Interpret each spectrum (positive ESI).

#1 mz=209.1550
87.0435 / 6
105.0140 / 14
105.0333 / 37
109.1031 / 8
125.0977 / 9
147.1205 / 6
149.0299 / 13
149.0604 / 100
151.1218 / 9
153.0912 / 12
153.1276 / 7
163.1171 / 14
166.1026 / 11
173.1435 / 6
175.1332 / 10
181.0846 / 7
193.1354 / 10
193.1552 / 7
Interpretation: Ion formula probably C13H21O2+. A better scan would help confirm this. Much of the strong signal is not assigned to this ion. tR 3.9 min.

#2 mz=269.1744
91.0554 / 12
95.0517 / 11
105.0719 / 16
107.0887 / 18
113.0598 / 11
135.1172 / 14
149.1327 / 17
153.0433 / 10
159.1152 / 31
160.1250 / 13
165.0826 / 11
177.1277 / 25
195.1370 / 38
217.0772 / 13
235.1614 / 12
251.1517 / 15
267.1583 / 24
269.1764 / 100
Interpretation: Ion formula probably C15H25O4+. tR 3.9 min.

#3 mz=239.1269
105.0034 / 4
105.0341 / 41 = C7H5O+ (loss of C6H14O3)
117.0673 / 5
163.0763 / 100 = C10H11O2+ (loss of C3H8O2)
164.0598 / 8
164.0812 / 10
175.0893 / 5
239.1277 / 29 = precursor
Interpretation: Likely formula C13H18O4 ([M+H]+, ion C13H19O4+). Class: Benzene and substituted derivatives. A better scan would help confirm this. tR 3.9 min.
Possible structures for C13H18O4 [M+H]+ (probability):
1-(2-hydroxypropoxy)propan-2-yl benzoate, CC(O)COCC(C)OC(=O)c1ccccc1 0.17
1-(1-hydroxypropan-2-yloxy)propan-2-yl benzoate, CC(CO)OCC(C)OC(=O)c1ccccc1 0.08
2-(2-hydroxypropoxy)propyl benzoate, CC(O)COC(C)COC(=O)c1ccccc1 0.08
3-(3-hydroxypropoxy)propyl benzoate, O=C(OCCCOCCCO)c1ccccc1 0.05
2-(1-hydroxypropan-2-yloxy)propyl benzoate, CC(CO)OC(C)COC(=O)c1ccccc1 0.04
none of these 0.58

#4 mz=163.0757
97.0327 / 1
105.0336 / 35 = C7H5O+ (loss of C3H6O)
106.0368 / 3
163.0747 / 100 = precursor
Interpretation: Composition C10H11O2+; not identified further. A better scan would help confirm this. tR 3.9 min.
Possible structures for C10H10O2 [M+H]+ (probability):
Benzoylacetone, CC(=O)CC(=O)c1ccccc1 0.37
Allyl benzoate, C=CCOC(=O)c1ccccc1 0.16
none of these 0.47

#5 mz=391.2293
125.0997 / 16
189.0876 / 12
189.1148 / 23
203.1302 / 23 = C10H19O4+ (loss of C9H16O4)
213.1116 / 11 = C11H17O4+ (loss of C8H18O4)
217.1457 / 13 = C11H21O4+ (loss of C8H14O4)
227.1316 / 20
231.1191 / 23
245.1368 / 27 = C12H21O5+ (loss of C7H14O3)
246.1419 / 10
335.1801 / 9
355.2017 / 15
356.1970 / 8
356.2249 / 13
371.1947 / 10
373.2215 / 100 = C19H33O7+ (loss of H2O)
374.2355 / 11
389.1717 / 30
Interpretation: Ion formula probably C19H35O8+. tR 3.9 min.

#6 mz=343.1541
97.0617 / 6
105.0347 / 24 = C7H5O+
121.1044 / 5
123.1129 / 5
153.0833 / 7
157.0866 / 4 = C8H13O3+ (loss of C12H10O2)
163.0765 / 100 = C10H11O2+ (loss of C10H12O3)
164.0782 / 20
185.1041 / 4
192.1105 / 5
235.0880 / 5
242.1360 / 4
258.0892 / 6
289.1740 / 5
307.1862 / 6
327.2193 / 6
341.1492 / 6
341.2018 / 9
Interpretation: [M+H]+ of C20H22O5; best candidate, uncertain: Di(propylene glycol) dibenzoate, CC(COCC(C)OC(=O)c1ccccc1)OC(=O)c1ccccc1. tR 3.9 min.
Possible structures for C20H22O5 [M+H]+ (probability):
Di(propylene glycol) dibenzoate, CC(COCC(C)OC(=O)c1ccccc1)OC(=O)c1ccccc1 0.60
2-(2-benzoyloxypropoxy)propyl benzoate, CC(COC(=O)c1ccccc1)OCC(C)OC(=O)c1ccccc1 0.08
3-(3-benzoyloxypropoxy)propyl benzoate, O=C(OCCCOCCCOC(=O)c1ccccc1)c1ccccc1 0.06
none of these 0.26

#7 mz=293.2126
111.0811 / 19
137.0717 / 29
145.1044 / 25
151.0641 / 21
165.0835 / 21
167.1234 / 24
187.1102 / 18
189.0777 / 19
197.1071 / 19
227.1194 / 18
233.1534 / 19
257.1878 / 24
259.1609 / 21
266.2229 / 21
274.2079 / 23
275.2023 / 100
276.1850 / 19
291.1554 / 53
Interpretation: Ion formula probably C18H29O3+. A better scan would help confirm this. tR 4.0 min.

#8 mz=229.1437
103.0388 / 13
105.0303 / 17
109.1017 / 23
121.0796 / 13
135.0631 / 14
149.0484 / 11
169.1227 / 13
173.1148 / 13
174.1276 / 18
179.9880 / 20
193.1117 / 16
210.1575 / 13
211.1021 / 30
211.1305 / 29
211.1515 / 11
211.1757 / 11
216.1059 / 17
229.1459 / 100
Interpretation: Ion formula probably C12H21O4+. A better scan would help confirm this. Much of the strong signal is not assigned to this ion. tR 4.0 min.

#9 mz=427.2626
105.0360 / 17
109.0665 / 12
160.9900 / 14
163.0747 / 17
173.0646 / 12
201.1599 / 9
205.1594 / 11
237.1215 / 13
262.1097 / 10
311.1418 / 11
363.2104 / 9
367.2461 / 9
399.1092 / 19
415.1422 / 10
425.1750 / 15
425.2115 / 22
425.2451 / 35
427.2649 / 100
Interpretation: Losses from the precursor: C2H4O2 to 367.2461. Fragments with one fitting formula: 109.0665 C7H9O+. No formula scored well. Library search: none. tR 4.0 min.

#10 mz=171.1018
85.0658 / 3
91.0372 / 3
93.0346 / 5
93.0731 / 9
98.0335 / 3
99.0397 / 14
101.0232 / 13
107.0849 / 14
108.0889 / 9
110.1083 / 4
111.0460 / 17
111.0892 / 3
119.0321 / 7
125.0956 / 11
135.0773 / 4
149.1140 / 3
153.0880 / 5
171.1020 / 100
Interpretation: Composition C9H15O3+; not identified further. A better scan would help confirm this. tR 4.1 min.

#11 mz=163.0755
105.0332 / 19 = C7H5O+ (loss of C3H6O)
106.0365 / 2
163.0756 / 100 = precursor
Interpretation: Composition C10H11O2+; not identified further. Possibly formed in the source. tR 4.1 min.

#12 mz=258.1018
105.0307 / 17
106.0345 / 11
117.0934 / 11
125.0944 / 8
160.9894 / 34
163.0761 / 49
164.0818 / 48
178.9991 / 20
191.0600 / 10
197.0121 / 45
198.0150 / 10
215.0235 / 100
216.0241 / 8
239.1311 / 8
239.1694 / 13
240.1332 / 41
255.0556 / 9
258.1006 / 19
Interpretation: Reads as metal adduct ion. tR 4.1 min.

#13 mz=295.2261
93.0706 / 6 = C7H9+
95.0873 / 6 = C7H11+
99.0818 / 15 = C6H11O+ (loss of C12H20O2)
109.1007 / 5 = C8H13+ (loss of C10H18O3)
121.1021 / 9 = C9H13+ (loss of C9H18O3)
125.0913 / 6
145.1000 / 6 = C11H13+ (loss of C7H18O3)
151.1134 / 20 = C10H15O+ (loss of C8H16O2)
159.1198 / 5
161.1286 / 8
163.1130 / 6 = C11H15O+ (loss of C7H16O2)
189.1145 / 26
241.1909 / 5
249.2179 / 6
259.2045 / 16 = C18H27O+ (loss of 2 H2O)
277.2178 / 100 = C18H29O2+ (loss of H2O)
278.2144 / 13
295.2254 / 92 = precursor
Interpretation: Likely formula C18H30O3 ([M+H]+, ion C18H31O3+). Class: Fatty Acyls. tR 4.2 min.

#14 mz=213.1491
85.0666 / 5 = C5H9O+ (loss of C7H12O2)
93.0687 / 11 = C7H9+ (loss of C5H12O3)
95.0530 / 5
99.0727 / 5
133.1025 / 5 = C10H13+ (loss of C2H8O3)
135.1211 / 17
149.0740 / 6
149.1318 / 42 = C11H17+ (loss of CH2O2 + H2O)
150.0695 / 14
159.1154 / 16 = C12H15+ (loss of 3 H2O)
167.1396 / 15
168.1339 / 5
176.1502 / 7
177.1297 / 14
194.1662 / 5
195.1388 / 100 = C12H19O2+ (loss of H2O)
196.1441 / 11
213.1502 / 26 = precursor
Interpretation: Composition C12H21O3+; not identified further. A better scan would help confirm this. tR 4.2 min.

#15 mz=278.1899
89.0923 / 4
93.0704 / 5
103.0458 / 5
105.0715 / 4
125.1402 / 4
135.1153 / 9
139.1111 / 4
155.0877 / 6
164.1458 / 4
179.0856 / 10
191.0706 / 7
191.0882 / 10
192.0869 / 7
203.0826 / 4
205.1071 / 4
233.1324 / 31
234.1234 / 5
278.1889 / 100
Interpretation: Ion formula probably C20H24N+. tR 4.2 min.

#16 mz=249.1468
163.1132 / 4 = C11H15O+ (loss of C2H7NaO2)
163.1490 / 5 = C12H19+ (loss of CH3NaO3)
165.0285 / 4
165.1215 / 4
173.0715 / 5
177.0399 / 4
209.1518 / 6
231.1367 / 10 = C13H20NaO2+ (loss of H2O)
233.1418 / 4
236.1398 / 5
249.1473 / 100 = precursor
Interpretation: Likely formula C13H22O3 ([M+Na]+, ion C13H22NaO3+). Another ion of the same compound would help confirm this. tR 4.2 min.

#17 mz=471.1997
227.1305 / 4
233.0773 / 15 = C11H14NaO4+
259.0966 / 19
261.0526 / 7
261.1088 / 100 = C13H18NaO4+
262.1092 / 15
295.1471 / 5
469.2398 / 15
Interpretation: Likely formula C24H32O8 ([M+Na]+, ion C24H32NaO8+). A better scan would help confirm this. tR 4.3 min.

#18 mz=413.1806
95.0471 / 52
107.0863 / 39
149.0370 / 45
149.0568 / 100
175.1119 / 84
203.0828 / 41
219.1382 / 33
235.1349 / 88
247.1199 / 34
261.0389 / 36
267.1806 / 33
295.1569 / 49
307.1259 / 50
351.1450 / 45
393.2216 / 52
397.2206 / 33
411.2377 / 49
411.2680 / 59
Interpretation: Fragments with one fitting formula: 107.0863 C8H11+. No formula scored well. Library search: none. tR 4.3 min.

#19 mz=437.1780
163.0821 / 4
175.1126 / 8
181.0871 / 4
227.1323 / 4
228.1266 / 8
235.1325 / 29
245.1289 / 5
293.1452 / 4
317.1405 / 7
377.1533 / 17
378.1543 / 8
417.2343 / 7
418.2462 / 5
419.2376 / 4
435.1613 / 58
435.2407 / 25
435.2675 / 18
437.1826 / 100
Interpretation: Ion formula probably C20H30NaO9+. A better scan would help confirm this. tR 4.3 min.

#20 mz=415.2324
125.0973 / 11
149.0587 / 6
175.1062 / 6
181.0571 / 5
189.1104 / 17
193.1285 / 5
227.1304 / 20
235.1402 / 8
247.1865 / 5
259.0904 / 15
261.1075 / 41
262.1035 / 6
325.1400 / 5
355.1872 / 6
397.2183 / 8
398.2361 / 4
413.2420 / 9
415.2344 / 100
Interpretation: Ion formula probably C21H35O8+. Another ion of the same compound would help confirm this. tR 4.3 min.

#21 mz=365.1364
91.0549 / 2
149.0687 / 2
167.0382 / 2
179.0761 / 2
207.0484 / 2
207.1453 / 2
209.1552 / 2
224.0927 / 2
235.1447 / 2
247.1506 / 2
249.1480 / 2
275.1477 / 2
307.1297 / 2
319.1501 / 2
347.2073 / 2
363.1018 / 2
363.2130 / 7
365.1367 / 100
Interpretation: Composition C20H22NaO5+; not identified further. Another ion of the same compound would help confirm this. tR 4.3 min.

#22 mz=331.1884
105.0375 / 6
109.0561 / 5
109.1044 / 5
125.0966 / 5 = C8H13O+
126.0659 / 5
147.1176 / 5 = C11H15+ (loss of C9H12O4)
149.0593 / 34 = C9H9O2+ (loss of C11H18O2)
169.0703 / 8
171.1026 / 5 = C9H15O3+ (loss of C11H12O)
177.0566 / 10 = C10H9O3+ (loss of C10H18O)
177.0901 / 100 = C11H13O2+ (loss of C9H14O2)
178.0920 / 20
195.1125 / 8
212.1331 / 6
218.1233 / 5
267.2059 / 8
293.2175 / 5
314.2617 / 6
Interpretation: Ion formula probably C20H27O4+. tR 4.3 min.

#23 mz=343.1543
105.0360 / 13
160.0573 / 4
163.0738 / 100 = C10H11O2+ (loss of C10H12O3)
164.0767 / 21
185.1162 / 7 = C10H17O3+ (loss of C10H6O2)
245.0742 / 5
307.2068 / 5
Interpretation: Likely Di(propylene glycol) dibenzoate, CC(COCC(C)OC(=O)c1ccccc1)OC(=O)c1ccccc1 or a close isomer (C20H22O5, [M+H]+). tR 4.3 min.
Possible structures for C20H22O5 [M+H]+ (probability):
Di(propylene glycol) dibenzoate, CC(COCC(C)OC(=O)c1ccccc1)OC(=O)c1ccccc1 0.43
2-(2-benzoyloxypropoxy)propyl benzoate, CC(COC(=O)c1ccccc1)OCC(C)OC(=O)c1ccccc1 0.04
none of these 0.53

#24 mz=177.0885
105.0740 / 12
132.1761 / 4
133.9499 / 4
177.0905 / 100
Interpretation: Ion formula probably C9H14NaO2+. A better scan would help confirm this. tR 4.3 min.

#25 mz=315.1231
105.0342 / 14 = C7H5O+ benzoyl
149.0236 / 4 = C8H5O3+ (loss of C10H14O2)
149.0612 / 100 = C9H9O2+ (loss of C9H10O3)
150.0591 / 9
189.1129 / 4
209.0639 / 13
253.0930 / 6
Interpretation: Likely Diethylene glycol dibenzoate, O=C(OCCOCCOC(=O)c1ccccc1)c1ccccc1 (C18H18O5, [M+H]+). A better scan would help confirm this. tR 4.4 min.
Possible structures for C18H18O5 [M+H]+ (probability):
Diethylene glycol dibenzoate, O=C(OCCOCCOC(=O)c1ccccc1)c1ccccc1 0.87
none of these 0.13

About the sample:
Organism or sample type: Homo sapiens
Acquired on: maXis
Material: skin swab
Treatment: decomposition of donor body outdoors
Extract: 80% methanol
Clinical group: deceased
Method: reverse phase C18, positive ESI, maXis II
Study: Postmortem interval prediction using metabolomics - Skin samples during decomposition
